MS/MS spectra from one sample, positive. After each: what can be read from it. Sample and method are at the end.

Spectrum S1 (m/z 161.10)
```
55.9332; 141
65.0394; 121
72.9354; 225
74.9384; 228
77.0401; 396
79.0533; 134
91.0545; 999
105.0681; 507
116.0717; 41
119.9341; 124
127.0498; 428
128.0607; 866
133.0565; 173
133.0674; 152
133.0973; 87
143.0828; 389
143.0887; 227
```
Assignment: Reads as inorganic or metal-containing ion. This scan alone may not settle the call. Retention 677 s.

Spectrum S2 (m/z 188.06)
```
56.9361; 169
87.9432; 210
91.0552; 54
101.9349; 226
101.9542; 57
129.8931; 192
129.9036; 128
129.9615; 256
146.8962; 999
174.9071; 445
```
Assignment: Reads as inorganic or metal-containing ion. Retention 679 s.

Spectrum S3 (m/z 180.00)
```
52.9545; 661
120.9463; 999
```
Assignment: Reads as inorganic or metal-containing ion. This scan alone may not settle the call. Retention 681 s.

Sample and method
Sample origin: Mus musculus
Acquired on: ABI Sciex 5600 TripleTOF
Study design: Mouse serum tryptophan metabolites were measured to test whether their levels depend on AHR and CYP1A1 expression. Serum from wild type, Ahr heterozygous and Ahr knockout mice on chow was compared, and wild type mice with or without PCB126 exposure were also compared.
Material: serum
Treatment: none (chow diet)
Genotype: Ahr heterozygous (Ahr+/-)
Project: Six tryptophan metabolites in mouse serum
